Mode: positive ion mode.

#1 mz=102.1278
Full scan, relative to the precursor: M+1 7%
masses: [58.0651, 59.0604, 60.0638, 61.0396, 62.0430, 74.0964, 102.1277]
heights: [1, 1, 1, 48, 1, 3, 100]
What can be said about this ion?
Composition C6H16N+; not identified further. Elutes at 8.8 min. CE 35.

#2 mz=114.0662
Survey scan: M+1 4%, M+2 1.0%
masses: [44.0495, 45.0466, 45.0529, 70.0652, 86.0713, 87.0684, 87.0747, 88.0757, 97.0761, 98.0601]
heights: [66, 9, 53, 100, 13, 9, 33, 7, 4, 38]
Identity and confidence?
Composition C4H8N3O+; not identified further. Elutes at 8.8 min. CE 35.

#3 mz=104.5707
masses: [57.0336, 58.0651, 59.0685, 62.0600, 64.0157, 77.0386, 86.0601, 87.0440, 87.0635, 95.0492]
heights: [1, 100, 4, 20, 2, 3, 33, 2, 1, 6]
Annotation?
No confident match or formula. Elutes at 8.8 min. CE 35.

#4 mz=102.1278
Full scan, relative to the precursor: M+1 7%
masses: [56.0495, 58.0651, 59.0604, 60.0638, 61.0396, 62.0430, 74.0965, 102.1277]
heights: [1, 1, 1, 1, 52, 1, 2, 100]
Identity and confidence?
Composition C6H16N+; not identified further. Elutes at 8.8 min. CE 35.

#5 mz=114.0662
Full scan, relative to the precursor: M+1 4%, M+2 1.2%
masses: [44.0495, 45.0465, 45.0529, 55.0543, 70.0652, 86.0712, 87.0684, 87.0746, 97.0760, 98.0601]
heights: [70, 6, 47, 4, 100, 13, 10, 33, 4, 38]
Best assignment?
Ion C4H8N3O+, likely [M+H]+ of C4H7N3O; structure open. Elutes at 8.8 min. CE 35.

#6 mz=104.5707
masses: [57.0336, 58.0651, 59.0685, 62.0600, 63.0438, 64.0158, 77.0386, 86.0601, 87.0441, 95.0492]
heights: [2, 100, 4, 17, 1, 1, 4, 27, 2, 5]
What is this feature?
No confident match or formula. Elutes at 8.8 min. CE 35.

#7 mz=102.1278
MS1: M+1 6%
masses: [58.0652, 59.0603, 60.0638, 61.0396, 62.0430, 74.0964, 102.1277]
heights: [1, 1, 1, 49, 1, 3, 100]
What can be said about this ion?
Composition C6H16N+; not identified further. Elutes at 8.8 min. CE 35.

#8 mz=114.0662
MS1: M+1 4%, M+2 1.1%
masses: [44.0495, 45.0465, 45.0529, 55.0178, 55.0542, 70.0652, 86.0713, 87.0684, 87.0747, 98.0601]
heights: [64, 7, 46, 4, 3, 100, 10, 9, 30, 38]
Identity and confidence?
Ion C4H8N3O+, likely [M+H]+ of C4H7N3O; structure open. Elutes at 8.8 min. CE 35.

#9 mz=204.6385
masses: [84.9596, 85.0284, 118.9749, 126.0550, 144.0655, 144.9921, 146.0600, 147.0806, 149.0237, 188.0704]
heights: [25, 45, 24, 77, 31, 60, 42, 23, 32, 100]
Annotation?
No confident match or formula. Elutes at 8.8 min. CE 35.

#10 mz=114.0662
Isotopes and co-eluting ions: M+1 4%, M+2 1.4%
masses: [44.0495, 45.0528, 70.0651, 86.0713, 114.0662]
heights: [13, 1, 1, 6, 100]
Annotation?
Ion C4H8N3O+, likely [M+H]+ of C4H7N3O; structure open. Elutes at 8.8 min. CE 35.
Peak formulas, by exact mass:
  44.0495 = C2H6N+ (C2H2N2O lost)
  86.0713 = C3H8N3+ (CO lost)
  114.0662 = precursor
Candidates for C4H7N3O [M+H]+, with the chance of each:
  Creatinine, Cn1cc(O)nc1N: 13%
  not listed: 87%

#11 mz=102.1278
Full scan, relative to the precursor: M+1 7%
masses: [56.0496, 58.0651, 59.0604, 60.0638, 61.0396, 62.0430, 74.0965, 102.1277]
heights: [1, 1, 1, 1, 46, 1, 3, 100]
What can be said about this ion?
Composition C6H16N+; not identified further. Elutes at 8.8 min. CE 35.

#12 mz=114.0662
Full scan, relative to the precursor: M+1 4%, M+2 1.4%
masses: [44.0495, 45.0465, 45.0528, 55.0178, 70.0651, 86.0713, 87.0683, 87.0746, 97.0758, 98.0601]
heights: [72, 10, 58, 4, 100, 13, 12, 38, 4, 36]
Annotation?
Ion C4H8N3O+, likely [M+H]+ of C4H7N3O; structure open. Elutes at 8.8 min. CE 35.

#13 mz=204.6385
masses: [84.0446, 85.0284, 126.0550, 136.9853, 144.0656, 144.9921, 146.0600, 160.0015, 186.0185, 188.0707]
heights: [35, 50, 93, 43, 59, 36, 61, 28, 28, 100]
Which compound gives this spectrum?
No annotation. Elutes at 8.8 min. CE 35.

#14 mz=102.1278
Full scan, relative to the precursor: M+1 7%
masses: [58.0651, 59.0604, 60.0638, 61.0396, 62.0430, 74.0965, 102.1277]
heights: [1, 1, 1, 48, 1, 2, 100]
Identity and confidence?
Composition C6H16N+; not identified further. Elutes at 8.9 min. CE 35.

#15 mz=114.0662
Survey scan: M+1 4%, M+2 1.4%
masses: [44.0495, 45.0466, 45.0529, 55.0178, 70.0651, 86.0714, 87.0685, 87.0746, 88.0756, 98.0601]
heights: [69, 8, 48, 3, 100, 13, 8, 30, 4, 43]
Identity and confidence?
Composition C4H8N3O+; not identified further. Elutes at 8.9 min. CE 35.

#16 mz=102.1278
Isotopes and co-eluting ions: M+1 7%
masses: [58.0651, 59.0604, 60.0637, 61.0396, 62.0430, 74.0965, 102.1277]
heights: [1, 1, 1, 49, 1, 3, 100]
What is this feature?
Composition C6H16N+; not identified further. Elutes at 8.9 min. CE 35.

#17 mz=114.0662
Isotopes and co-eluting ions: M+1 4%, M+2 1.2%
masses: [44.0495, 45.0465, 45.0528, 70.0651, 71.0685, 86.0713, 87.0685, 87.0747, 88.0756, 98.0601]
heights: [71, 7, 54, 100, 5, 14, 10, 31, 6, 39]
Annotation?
Composition C4H8N3O+; not identified further. Elutes at 8.9 min. CE 35.

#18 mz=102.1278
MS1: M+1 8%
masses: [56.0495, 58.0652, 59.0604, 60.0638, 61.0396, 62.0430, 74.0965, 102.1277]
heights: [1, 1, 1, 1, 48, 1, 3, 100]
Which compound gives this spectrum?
Composition C6H16N+; not identified further. Elutes at 8.9 min. CE 35.

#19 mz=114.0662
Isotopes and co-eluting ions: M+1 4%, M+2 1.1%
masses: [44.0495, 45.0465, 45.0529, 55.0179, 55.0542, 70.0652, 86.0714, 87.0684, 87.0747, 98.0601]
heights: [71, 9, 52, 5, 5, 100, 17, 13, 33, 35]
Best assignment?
Composition C4H8N3O+; not identified further. Elutes at 8.9 min. CE 35.

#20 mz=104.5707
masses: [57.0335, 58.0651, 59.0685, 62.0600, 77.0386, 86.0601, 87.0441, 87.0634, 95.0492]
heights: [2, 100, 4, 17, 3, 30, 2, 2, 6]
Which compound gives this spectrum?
No confident match or formula. Elutes at 8.9 min. CE 35.

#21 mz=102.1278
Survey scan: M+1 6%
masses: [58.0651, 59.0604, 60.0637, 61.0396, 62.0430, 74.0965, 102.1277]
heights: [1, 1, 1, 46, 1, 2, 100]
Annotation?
Composition C6H16N+; not identified further. Elutes at 8.9 min. CE 35.

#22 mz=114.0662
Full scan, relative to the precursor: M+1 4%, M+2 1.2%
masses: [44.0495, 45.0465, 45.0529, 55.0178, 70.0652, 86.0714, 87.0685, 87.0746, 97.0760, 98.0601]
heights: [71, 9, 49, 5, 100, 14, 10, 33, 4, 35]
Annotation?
Ion C4H8N3O+, likely [M+H]+ of C4H7N3O; structure open. Elutes at 8.9 min. CE 35.

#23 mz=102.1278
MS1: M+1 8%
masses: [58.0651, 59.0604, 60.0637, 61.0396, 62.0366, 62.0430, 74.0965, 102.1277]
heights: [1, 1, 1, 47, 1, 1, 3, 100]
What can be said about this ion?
Composition C6H16N+; not identified further. Elutes at 8.9 min. CE 35.

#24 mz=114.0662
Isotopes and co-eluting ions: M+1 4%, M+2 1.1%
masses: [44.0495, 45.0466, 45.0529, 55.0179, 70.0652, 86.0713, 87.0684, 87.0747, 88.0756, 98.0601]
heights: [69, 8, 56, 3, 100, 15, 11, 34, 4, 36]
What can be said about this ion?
Composition C4H8N3O+; not identified further. Elutes at 8.9 min. CE 35.

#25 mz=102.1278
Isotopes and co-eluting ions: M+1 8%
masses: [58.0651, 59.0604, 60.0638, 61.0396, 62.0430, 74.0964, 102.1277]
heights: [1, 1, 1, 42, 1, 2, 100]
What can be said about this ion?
Composition C6H16N+; not identified further. Elutes at 8.9 min. CE 35.

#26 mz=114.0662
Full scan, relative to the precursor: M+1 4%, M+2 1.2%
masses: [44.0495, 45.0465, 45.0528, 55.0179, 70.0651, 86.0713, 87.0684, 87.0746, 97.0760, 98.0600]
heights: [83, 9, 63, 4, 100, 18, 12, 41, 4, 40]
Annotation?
Ion C4H8N3O+, likely [M+H]+ of C4H7N3O; structure open. Elutes at 8.9 min. CE 35.

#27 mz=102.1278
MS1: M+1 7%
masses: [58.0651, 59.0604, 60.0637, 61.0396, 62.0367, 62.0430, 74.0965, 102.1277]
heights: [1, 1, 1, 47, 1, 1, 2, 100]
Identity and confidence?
Composition C6H16N+; not identified further. Elutes at 9.0 min. CE 35.

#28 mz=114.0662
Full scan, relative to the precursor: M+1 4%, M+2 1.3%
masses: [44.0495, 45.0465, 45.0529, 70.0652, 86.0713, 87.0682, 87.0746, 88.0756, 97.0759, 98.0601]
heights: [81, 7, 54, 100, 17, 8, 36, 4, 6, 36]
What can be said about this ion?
Ion C4H8N3O+, likely [M+H]+ of C4H7N3O; structure open. Elutes at 9.0 min. CE 35.

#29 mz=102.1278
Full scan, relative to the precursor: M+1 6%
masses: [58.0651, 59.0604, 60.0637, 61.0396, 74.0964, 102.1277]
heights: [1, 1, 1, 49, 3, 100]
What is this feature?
Composition C6H16N+; not identified further. Elutes at 9.0 min. CE 35.

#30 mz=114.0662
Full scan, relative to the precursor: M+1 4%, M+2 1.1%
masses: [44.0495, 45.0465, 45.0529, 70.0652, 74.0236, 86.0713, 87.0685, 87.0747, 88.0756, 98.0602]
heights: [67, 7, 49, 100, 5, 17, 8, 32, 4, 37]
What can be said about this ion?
Composition C4H8N3O+; not identified further. Elutes at 9.0 min. CE 35.

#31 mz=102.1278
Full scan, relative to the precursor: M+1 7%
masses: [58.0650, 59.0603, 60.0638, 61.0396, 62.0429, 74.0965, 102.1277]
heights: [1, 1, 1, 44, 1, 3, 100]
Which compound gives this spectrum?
Composition C6H16N+; not identified further. Elutes at 9.0 min. CE 35.

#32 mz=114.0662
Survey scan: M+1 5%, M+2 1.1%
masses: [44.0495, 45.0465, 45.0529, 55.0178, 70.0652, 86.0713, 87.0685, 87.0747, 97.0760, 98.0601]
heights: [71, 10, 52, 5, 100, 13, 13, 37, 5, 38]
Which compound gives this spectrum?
Composition C4H8N3O+; not identified further. Elutes at 9.0 min. CE 35.

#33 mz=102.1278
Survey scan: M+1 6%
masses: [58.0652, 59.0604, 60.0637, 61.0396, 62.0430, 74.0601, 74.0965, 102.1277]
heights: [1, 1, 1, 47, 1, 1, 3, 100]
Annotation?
Composition C6H16N+; not identified further. Elutes at 9.0 min. CE 35.

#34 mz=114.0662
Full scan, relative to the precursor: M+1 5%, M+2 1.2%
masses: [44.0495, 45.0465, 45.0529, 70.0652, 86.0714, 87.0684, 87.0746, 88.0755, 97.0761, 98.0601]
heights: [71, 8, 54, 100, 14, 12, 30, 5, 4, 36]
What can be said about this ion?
Ion C4H8N3O+, likely [M+H]+ of C4H7N3O; structure open. Elutes at 9.0 min. CE 35.

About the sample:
Acquired on: Thermo Orbitrap Exploris 480
Run type: pooled QC
Run details: chromatography: Reversed phase; ACQUITY UPLC HSS C18 (100 x 2.1mm,1.8um); material: Urine
Title: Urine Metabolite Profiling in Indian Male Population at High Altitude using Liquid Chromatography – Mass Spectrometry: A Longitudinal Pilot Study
